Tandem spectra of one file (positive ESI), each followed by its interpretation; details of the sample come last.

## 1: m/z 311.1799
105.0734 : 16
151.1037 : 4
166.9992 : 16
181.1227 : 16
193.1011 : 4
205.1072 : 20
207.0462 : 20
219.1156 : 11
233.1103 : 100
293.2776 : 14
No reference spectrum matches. Formula candidates: C16H27N2O2S+, score 0.16. Retention 16.0 min.

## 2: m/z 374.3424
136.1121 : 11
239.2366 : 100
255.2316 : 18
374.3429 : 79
Ion formula probably C25H44NO+. Estimated probability 0.59. Retention 16.0 min.
Candidates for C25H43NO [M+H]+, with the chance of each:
- n-benzyloctadecanamide, CCCCCCCCCCCCCCCCCC(=O)NCc1ccccc1: 12%
- N-(2,4,6-trimethylphenyl)hexadecanamide, CCCCCCCCCCCCCCCC(=O)Nc1c(C)cc(C)cc1C: 3%
- not listed: 85%
Peaks:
- 136.1121 C9H14N+
- 239.2366 C16H31O+
- 374.3429 C25H44NO+ (precursor)

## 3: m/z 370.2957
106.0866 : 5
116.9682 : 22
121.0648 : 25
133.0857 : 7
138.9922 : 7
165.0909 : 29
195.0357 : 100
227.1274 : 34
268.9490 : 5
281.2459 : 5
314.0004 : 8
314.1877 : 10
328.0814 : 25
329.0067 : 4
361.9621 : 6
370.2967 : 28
Ion formula probably C21H40NO4+. A better scan would help confirm this. Retention 16.2 min.

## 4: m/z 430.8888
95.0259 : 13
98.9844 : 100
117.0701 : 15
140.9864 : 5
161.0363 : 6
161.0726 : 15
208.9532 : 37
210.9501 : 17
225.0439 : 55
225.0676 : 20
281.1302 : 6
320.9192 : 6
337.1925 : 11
Likely inorganic or metal-containing ion. A better scan would help confirm this. Estimated probability 0.78. Retention 16.2 min.

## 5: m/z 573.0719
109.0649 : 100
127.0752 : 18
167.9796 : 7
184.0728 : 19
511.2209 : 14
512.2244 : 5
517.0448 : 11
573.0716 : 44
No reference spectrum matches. Formula candidates: C22H21O18+, score 0.72. The first would be C22H20O18 as [M+H]+. Under C22H21O18+: main product ions: 517.0448 C19H17O17+, 127.0752 C7H11O2+, 109.0649 C7H9O+. Retention 16.3 min.

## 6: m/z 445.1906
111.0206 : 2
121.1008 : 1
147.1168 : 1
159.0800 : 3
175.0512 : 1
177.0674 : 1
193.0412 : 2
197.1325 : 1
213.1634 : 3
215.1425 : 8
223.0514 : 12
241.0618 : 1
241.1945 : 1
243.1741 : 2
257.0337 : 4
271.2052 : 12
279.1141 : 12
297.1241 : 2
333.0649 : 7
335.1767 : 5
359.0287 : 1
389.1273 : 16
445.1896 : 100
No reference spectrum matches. Formula candidates: C21H35O6P2+, score 0.22. Mass differences fit C4H8 to 389.1273. Fragments with one fitting formula: 147.1168 C11H15+, 121.1008 C9H13+. Retention 16.4 min.

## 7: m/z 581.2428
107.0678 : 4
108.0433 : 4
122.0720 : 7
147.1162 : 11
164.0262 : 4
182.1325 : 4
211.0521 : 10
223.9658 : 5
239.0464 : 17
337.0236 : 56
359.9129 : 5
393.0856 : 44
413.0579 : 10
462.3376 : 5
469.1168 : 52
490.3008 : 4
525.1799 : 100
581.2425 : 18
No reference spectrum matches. No confident formula. Mass differences fit C4H8 to 525.1799. Fragments with one fitting formula: 147.1162 C11H15+. Retention 16.6 min.

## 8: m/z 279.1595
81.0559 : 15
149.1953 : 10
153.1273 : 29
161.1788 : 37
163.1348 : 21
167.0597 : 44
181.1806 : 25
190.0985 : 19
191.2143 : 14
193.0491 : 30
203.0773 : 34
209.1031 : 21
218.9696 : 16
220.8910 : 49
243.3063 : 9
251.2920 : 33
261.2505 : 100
Composition C16H23O4+; not identified further. A better scan would help confirm this. Retention 16.9 min.

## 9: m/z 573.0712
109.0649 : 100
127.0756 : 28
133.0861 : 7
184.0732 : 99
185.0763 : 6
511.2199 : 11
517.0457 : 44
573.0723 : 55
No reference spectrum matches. No confident formula. Fragments with one fitting formula: 133.0861 C6H13O3+, 127.0756 C7H11O2+, 109.0649 C7H9O+. Retention 17.3 min.

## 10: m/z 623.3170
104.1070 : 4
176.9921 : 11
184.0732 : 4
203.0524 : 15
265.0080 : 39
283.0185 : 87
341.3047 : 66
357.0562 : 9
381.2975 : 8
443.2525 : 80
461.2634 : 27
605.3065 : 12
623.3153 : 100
A weak lead: LPI 18:0, C27H53O12P, [M+Na]+. Estimated probability 0.53. Retention 17.5 min.
Peaks:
- 176.9921 C3H7NaO5P+
- 203.0524 C6H12NaO6+
- 265.0080 C6H11NaO8P+
- 283.0185 C6H13NaO9P+
- 341.3047 C21H41O3+
- 357.0562 C9H19NaO11P+
- 381.2975 C21H42NaO4+
- 443.2525 C21H41NaO6P+
- 461.2634 C21H43NaO7P+
- 605.3065 C27H51NaO11P+
- 623.3153 C27H53NaO12P+ (precursor)

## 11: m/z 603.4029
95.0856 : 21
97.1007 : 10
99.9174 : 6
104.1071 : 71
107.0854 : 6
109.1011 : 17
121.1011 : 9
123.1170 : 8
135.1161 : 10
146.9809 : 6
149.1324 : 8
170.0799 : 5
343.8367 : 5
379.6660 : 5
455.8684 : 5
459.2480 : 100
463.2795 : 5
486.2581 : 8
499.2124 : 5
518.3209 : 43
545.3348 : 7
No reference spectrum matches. No confident formula. Fragments with one fitting formula: 149.1324 C11H17+, 135.1161 C10H15+, 123.1170 C9H15+, 121.1011 C9H13+, 109.1011 C8H13+, 107.0854 C8H11+, 104.1071 C5H14NO+, 97.1007 C7H13+, 95.0856 C7H11+. Retention 17.5 min.

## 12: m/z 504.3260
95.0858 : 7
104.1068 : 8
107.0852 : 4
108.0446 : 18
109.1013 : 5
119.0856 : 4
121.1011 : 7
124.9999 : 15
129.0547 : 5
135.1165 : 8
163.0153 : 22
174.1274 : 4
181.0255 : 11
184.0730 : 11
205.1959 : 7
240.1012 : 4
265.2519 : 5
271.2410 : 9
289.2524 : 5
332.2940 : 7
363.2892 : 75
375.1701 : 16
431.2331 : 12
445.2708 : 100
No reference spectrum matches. No confident formula. Fragments with one fitting formula: 135.1165 C10H15+, 121.1011 C9H13+, 109.1013 C8H13+, 108.0446 C6H6NO+, 104.1068 C5H14NO+, 95.0858 C7H11+. Retention 17.6 min.

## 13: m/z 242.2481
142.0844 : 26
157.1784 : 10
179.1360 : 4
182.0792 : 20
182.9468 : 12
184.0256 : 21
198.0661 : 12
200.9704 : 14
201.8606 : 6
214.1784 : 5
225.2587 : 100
Ion formula probably C15H32NO+. A better scan would help confirm this. Retention 18.0 min.

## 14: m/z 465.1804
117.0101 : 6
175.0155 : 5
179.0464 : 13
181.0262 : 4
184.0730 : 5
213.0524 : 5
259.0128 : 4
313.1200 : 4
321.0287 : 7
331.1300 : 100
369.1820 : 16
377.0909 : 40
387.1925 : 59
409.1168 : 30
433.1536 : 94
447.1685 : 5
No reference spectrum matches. Formula candidates: C20H35O8P2+, score 0.54. The first would be C20H34O8P2 as [M+H]+. Under C20H35O8P2+: main product ions: 447.1685 C20H33O7P2+, 433.1536 C19H31O7P2+, 409.1168 C16H27O8P2+, 377.0909 C15H23O7P2+, 369.1820 C19H30O5P+, 321.0287 C11H15O7P2+, 313.1200 C15H22O5P+, 259.0128 C6H13O7P2+, 181.0262 C5H10O5P+, 179.0464 C6H12O4P+, 175.0155 C6H8O4P+. Mass differences fit CH4O to 433.1536, C4H8 to 409.1168. Retention 18.3 min.

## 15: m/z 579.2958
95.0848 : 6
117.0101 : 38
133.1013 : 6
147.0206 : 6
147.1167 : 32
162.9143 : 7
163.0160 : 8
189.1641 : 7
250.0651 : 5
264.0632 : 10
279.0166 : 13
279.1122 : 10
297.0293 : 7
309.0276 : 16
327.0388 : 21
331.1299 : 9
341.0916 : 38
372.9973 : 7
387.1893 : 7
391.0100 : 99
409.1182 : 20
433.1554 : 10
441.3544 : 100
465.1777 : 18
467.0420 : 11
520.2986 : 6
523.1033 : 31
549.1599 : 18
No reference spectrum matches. No confident formula. Fragments with one fitting formula: 147.1167 C11H15+, 133.1013 C10H13+, 95.0848 C7H11+. Retention 18.3 min.

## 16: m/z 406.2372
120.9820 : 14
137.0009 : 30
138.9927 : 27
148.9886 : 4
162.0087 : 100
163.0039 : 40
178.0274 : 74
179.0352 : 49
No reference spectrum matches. Formula candidates: C18H36N3O5S+, score 0.28. Retention 18.5 min.

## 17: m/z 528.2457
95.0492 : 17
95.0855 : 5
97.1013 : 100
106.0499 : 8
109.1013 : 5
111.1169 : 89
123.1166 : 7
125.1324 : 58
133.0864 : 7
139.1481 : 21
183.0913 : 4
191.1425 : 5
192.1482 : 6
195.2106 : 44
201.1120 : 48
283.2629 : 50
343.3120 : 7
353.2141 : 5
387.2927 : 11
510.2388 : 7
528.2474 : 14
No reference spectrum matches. Formula candidates: C25H38NO11+, score 0.87. Under C25H38NO11+: fragment formulas: 201.1120 C10H17O4+, 195.2106 C14H27+, 191.1425 C13H19O+, 139.1481 C10H19+, 133.0864 C6H13O3+, 125.1324 C9H17+, 123.1166 C9H15+, 111.1169 C8H15+, 109.1013 C8H13+, 106.0499 C3H8NO3+, 97.1013 C7H13+, 95.0855 C7H11+, 95.0492 C6H7O+. Retention 18.5 min.

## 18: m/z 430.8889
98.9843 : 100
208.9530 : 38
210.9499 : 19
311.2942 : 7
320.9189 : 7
Likely inorganic or metal-containing ion. Estimated probability 0.80. Retention 18.6 min.

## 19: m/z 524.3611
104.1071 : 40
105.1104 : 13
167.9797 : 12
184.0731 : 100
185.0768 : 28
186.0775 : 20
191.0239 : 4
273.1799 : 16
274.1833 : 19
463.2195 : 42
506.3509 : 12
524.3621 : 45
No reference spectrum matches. No confident formula. Mass differences fit H2O to 506.3509. Fragments with one fitting formula: 104.1071 C5H14NO+. Retention 18.6 min.

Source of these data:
Organism or sample type: Homo sapiens
Mass spectrometer: LTQ Orbitrap Velos
Sample metadata: extract: MPLEx chloroform/methanol, organic phase (lipids); strain: Calu-3; material: cultured lung cells, lipid extract; method: lipidomics LC-MS/MS, positive mode, C18 column, LTQ Orbitrap Velos; treatment: mock infection; time: 12 h
Project: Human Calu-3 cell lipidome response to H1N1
